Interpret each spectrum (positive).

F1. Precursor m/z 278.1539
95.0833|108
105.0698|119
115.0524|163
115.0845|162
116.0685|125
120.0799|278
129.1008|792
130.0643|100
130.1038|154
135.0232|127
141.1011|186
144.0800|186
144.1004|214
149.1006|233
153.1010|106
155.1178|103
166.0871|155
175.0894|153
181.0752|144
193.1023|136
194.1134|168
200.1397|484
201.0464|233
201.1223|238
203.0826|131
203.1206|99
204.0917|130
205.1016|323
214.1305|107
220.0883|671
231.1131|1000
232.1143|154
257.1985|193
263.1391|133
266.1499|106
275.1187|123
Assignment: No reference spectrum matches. Formula: undetermined. Fragments with one fitting formula: 130.0643 C9H8N+, 116.0685 C5H10NO2+, 115.0845 C5H11N2O+. RT 303 s.

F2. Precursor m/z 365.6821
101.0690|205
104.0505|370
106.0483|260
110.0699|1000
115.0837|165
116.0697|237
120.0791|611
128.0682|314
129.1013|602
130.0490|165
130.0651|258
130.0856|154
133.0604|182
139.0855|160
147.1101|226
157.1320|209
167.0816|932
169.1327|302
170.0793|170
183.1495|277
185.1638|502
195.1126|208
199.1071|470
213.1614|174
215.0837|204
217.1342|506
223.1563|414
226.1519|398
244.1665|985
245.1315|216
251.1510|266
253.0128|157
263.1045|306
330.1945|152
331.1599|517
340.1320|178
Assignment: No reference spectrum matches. Formula: undetermined. Fragments with one fitting formula: 147.1101 C6H15N2O2+, 116.0697 C5H10NO2+, 115.0837 C5H11N2O+, 106.0483 C3H8NO3+, 101.0690 C4H9N2O+. RT 262 s.

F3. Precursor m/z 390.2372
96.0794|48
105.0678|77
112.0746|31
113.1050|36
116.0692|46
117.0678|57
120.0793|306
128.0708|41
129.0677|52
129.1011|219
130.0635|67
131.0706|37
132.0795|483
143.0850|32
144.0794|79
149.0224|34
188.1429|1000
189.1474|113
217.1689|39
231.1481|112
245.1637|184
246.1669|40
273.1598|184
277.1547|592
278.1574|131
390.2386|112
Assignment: Tentative composition C21H32N3O4+. RT 405 s.
Assigned peaks: 390.2386 = C21H32N3O4+ (precursor) | 273.1598 = C16H21N2O2+ loss of C5H11NO2 | 245.1637 = C15H21N2O+ loss of C6H11NO3 | 231.1481 = C14H19N2O+ loss of C7H13NO3 | 188.1429 = C13H18N+ | 144.0794 = C10H10N+ | 132.0795 = C9H10N+ | 130.0635 = C9H8N+ | 129.1011 = C6H13N2O+ | 129.0677 = C10H9+ | 128.0708 = C6H10NO2+ | 120.0793 = C8H10N+ | 117.0678 = C9H9+ | 116.0692 = C5H10NO2+ | 105.0678 = C8H9+ | 96.0794 = C6H10N+

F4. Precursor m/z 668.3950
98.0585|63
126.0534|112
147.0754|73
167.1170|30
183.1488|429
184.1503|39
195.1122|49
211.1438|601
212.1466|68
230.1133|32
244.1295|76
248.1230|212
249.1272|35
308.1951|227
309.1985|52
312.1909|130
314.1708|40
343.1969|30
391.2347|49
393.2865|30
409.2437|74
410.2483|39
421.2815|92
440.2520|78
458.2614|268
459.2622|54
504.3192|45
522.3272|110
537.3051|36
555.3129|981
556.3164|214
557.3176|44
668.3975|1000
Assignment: [M+H]+ of C31H53N7O9; a weak lead is CCC(C)C(N)C(=O)N1CCCC1C(=O)N1CCCC1C(=O)NC(CC(C)C)C(=O)NC(C(=O)NC(CCC(N)=O)C(=O)O)C(C)O or something close to it. Likely class: Polypeptides. RT 264 s.
Assigned peaks: 668.3975 = C31H54N7O9+ (precursor) | 522.3272 = C26H44N5O6+ loss of C5H10N2O3 | 421.2815 = C22H37N4O4+ | 391.2347 = C20H31N4O4+ | 195.1122 = C10H15N2O2+ | 183.1488 = C10H19N2O+ | 147.0754 = C5H11N2O3+ | 126.0534 = C6H8NO2+ | 98.0585 = C5H8NO+
Possible structures for C31H53N7O9 [M+H]+ (probability): CCC(C)C(N)C(=O)N1CCCC1C(=O)N1CCCC1C(=O)NC(CC(C)C)C(=O)NC(C(=O)NC(CCC(N)=O)C(=O)O)C(C)O: 0.37 | CCC(C)C(N)C(=O)N1CCCC1C(=O)N1CCCC1C(=O)NC(C(=O)NC(C(=O)NC(CCC(N)=O)C(=O)O)C(C)O)C(C)CC (in silico): 0.03 | none of these: 0.60

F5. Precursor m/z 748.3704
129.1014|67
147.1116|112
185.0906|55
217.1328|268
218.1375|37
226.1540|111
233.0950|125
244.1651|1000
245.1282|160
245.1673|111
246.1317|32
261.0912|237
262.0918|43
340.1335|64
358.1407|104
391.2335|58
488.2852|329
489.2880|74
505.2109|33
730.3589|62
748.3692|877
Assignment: Likely CSCCC(NC(=O)C(N)CCC(=O)O)C(=O)N1CCCC1C(=O)NC(Cc1ccccc1)C(=O)N1CCCC1C(=O)NC(CCCCN)C(=O)O or a close isomer (C35H53N7O9S, [M+H]+). Likely class: Polypeptides. RT 261 s.
Assigned peaks: 748.3692 = C35H54N7O9S+ (precursor) | 730.3589 = C35H52N7O8S+ loss of H2O | 226.1540 = C11H20N3O2+ | 185.0906 = C8H13N2O3+ | 147.1116 = C6H15N2O2+ | 129.1014 = C6H13N2O+
Possible structures for C35H53N7O9S [M+H]+ (probability): CSCCC(NC(=O)C(N)CCC(=O)O)C(=O)N1CCCC1C(=O)NC(Cc1ccccc1)C(=O)N1CCCC1C(=O)NC(CCCCN)C(=O)O: 0.75 | none of these: 0.25

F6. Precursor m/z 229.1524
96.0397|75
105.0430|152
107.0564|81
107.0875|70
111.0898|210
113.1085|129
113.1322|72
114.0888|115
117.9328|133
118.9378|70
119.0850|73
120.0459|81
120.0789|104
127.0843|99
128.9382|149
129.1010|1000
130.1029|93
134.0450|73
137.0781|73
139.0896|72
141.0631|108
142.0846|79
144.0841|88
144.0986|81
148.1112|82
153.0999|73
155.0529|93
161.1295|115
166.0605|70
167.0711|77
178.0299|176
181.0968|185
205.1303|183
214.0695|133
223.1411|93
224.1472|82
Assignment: Tentative composition C11H21N2O3+. Possibly formed in the source. RT 320 s.
Assigned peaks: 181.0968 = C9H13N2O2+ loss of C2H8O | 153.0999 = C8H13N2O+ loss of C3H8O2 | 148.1112 = C10H14N+ loss of CH7NO3 | 142.0846 = C7H12NO2+ loss of C4H9NO | 141.0631 = C6H9N2O2+ loss of C5H12O | 129.1010 = C6H13N2O+ loss of C5H8O2 | 127.0843 = C6H11N2O+ loss of C5H10O2 | 120.0789 = C8H10N+ loss of C3H11NO3 | 119.0850 = C9H11+ loss of C2H10N2O3 | 114.0888 = C6H12NO+ loss of C5H9NO2 | 113.1322 = C8H17+ loss of C3H4N2O3 | 111.0898 = C6H11N2+ loss of C5H10O3 | 105.0430 = C6H5N2+ loss of C5H16O3

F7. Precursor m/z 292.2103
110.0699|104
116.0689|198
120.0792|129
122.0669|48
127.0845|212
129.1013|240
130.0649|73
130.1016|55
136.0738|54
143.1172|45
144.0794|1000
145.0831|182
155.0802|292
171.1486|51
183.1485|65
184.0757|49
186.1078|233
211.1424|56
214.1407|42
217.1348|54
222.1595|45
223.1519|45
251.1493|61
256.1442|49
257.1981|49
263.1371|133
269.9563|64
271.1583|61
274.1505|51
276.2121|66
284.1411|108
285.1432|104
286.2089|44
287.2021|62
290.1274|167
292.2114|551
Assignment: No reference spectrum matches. Candidate ion formulas, none certain: C14H30NO5+ (40% of fragment height). Fragments with one fitting formula: 116.0689 C5H10NO2+. RT 312 s.

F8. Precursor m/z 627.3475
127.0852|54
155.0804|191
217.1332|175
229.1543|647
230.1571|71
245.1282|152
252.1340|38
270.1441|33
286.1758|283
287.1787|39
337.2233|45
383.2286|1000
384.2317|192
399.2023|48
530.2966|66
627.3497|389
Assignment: Likely Isoleucine, L-prolyl-phenylalanyl-prolylglycyl-prolyl-, CCC(C)C(NC(=O)C1CCCN1C(=O)CNC(=O)C1CCCN1C(=O)C(Cc1ccccc1)NC(=O)C1CCCN1)C(=O)O or a close isomer (C32H46N6O7, [M+H]+). RT 315 s.
Assigned peaks: 627.3497 = C32H47N6O7+ (precursor) | 530.2966 = C27H40N5O6+ loss of C5H7NO | 399.2023 = C21H27N4O4+ | 217.1332 = C13H17N2O+ | 155.0804 = C7H11N2O2+ | 127.0852 = C6H11N2O+
Possible structures for C32H46N6O7 [M+H]+ (probability): Isoleucine, L-prolyl-phenylalanyl-prolylglycyl-prolyl-, CCC(C)C(NC(=O)C1CCCN1C(=O)CNC(=O)C1CCCN1C(=O)C(Cc1ccccc1)NC(=O)C1CCCN1)C(=O)O: 0.71 | CC(C)CC(NC(=O)C1CCCN1C(=O)CNC(=O)C1CCCN1C(=O)C(Cc1ccccc1)NC(=O)C1CCCN1)C(=O)O (in silico): 0.03 | none of these: 0.26

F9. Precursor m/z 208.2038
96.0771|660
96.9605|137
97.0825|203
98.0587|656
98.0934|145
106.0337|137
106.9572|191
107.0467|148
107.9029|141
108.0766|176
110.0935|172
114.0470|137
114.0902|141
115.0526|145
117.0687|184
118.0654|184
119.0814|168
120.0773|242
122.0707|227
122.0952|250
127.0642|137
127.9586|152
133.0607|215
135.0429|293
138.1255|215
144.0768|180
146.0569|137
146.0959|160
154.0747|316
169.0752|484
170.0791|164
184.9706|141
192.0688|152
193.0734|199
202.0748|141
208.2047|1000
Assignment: Composition C14H26N+; not identified further. A better scan would help confirm this. Some main peaks are unassigned, so the spectrum may be mixed. RT 431 s.

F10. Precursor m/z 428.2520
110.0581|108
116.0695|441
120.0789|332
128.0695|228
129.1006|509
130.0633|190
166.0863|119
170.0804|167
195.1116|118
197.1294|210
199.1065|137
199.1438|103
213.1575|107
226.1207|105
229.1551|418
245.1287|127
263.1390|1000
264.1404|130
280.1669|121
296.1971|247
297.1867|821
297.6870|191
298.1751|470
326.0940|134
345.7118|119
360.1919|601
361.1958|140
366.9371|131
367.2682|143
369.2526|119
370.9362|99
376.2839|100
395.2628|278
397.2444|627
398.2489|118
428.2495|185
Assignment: Tentative composition C19H34N5O6+. The call may need more than this one scan. RT 354 s.
Assigned peaks: 428.2495 = C19H34N5O6+ (precursor) | 298.1751 = C14H24N3O4+ loss of C5H10N2O2 | 226.1207 = C15H16NO+ | 213.1575 = C11H21N2O2+ | 199.1438 = C10H19N2O2+ | 199.1065 = C9H15N2O3+ | 197.1294 = C15H17+ | 195.1116 = C10H15N2O2+ | 170.0804 = C8H12NO3+ | 166.0863 = C9H12NO2+ | 130.0633 = C9H8N+ | 129.1006 = C6H13N2O+ | 128.0695 = C6H10NO2+ | 120.0789 = C8H10N+ | 116.0695 = C5H10NO2+ | 110.0581 = C6H8NO+

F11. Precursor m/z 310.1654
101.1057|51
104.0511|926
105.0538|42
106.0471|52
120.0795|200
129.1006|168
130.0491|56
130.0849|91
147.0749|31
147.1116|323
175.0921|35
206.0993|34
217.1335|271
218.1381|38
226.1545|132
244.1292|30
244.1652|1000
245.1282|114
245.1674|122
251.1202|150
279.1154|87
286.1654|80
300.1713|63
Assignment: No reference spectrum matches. Formula: undetermined. Fragments with one fitting formula: 106.0471 C3H8NO3+, 101.1057 C5H13N2+. RT 249 s.

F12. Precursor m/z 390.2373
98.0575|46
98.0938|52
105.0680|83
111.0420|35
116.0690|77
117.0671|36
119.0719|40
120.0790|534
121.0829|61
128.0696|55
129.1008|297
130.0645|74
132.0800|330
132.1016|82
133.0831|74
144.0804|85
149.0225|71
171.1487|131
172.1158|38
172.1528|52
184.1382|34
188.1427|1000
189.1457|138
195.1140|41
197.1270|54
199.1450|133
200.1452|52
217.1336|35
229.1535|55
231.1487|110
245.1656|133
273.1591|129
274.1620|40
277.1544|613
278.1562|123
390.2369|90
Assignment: Tentative composition C21H32N3O4+. A better scan would help confirm this. RT 384 s.
Assigned peaks: 390.2369 = C21H32N3O4+ (precursor) | 273.1591 = C16H21N2O2+ loss of C5H11NO2 | 231.1487 = C14H19N2O+ loss of C7H13NO3 | 229.1535 = C11H21N2O3+ loss of C10H11NO | 199.1450 = C15H19+ loss of C6H13N3O4 | 197.1270 = C10H17N2O2+ loss of C11H15NO2 | 195.1140 = C15H15+ loss of C6H17N3O4 | 188.1427 = C13H18N+ | 171.1487 = C9H19N2O+ | 149.0225 = C8H5O3+ | 144.0804 = C10H10N+ | 132.1016 = C6H14NO2+ | 132.0800 = C9H10N+ | 130.0645 = C9H8N+ | 129.1008 = C6H13N2O+ | 128.0696 = C6H10NO2+ | 120.0790 = C8H10N+ | 116.0690 = C5H10NO2+ | 105.0680 = C8H9+ | 98.0938 = C6H12N+ | 98.0575 = C5H8NO+

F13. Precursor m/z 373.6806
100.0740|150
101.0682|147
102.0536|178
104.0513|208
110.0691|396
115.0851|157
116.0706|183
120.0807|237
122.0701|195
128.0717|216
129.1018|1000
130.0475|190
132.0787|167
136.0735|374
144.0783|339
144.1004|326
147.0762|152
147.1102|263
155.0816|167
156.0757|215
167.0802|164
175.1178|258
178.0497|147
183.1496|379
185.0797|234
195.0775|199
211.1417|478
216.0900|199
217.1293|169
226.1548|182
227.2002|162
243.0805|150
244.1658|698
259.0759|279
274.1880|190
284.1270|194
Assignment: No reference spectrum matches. Formula: undetermined. Fragments with one fitting formula: 147.1102 C6H15N2O2+, 116.0706 C5H10NO2+, 115.0851 C5H11N2O+, 102.0536 C4H8NO2+, 101.0682 C4H9N2O+. RT 251 s.

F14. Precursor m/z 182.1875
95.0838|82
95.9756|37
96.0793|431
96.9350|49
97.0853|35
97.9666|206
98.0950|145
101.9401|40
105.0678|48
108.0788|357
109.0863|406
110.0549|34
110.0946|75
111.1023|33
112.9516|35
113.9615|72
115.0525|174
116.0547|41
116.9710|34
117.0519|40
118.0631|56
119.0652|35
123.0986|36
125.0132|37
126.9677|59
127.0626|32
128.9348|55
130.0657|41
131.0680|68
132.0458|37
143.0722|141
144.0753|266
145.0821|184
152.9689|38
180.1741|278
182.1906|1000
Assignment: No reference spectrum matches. Formula: undetermined. Fragments with one fitting formula: 98.0950 C6H12N+. RT 375 s.

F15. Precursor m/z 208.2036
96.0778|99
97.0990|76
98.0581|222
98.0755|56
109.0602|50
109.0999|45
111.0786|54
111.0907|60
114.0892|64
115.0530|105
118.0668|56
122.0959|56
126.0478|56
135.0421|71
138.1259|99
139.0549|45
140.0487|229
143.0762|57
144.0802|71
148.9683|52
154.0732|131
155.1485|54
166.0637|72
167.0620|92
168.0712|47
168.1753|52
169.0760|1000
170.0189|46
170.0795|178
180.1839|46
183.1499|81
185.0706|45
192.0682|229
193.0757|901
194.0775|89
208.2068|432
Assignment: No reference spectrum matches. Formula: undetermined. Fragments with one fitting formula: 122.0959 C8H12N+, 97.0990 C7H13+. RT 428 s.

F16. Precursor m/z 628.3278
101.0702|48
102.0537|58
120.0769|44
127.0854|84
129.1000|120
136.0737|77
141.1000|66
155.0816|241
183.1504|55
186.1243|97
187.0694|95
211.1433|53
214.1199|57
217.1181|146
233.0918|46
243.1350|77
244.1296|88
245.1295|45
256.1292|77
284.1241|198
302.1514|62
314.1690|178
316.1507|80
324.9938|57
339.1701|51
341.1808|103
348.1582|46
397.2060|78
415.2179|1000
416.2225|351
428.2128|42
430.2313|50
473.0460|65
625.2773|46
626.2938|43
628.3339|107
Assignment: Ion C27H46N7O10+, likely [M+H]+ of C27H45N7O10; structure open. A better scan would help confirm this. RT 256 s.
Assigned peaks: 428.2128 = C18H30N5O7+ | 245.1295 = C19H17+ | 214.1199 = C14H16NO+ | 211.1433 = C11H19N2O2+ | 186.1243 = C13H16N+ | 155.0816 = C7H11N2O2+ | 141.1000 = C7H13N2O+ | 136.0737 = C8H10NO+ | 129.1000 = C6H13N2O+ | 127.0854 = C6H11N2O+ | 102.0537 = C4H8NO2+ | 101.0702 = C4H9N2O+

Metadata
Organism or sample type: Xenorhabdus
Mass spectrometer: impact
Preparation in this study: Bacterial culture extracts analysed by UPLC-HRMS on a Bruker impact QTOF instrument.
Title: Xenorhabdus Photorhabdus GoetheUni
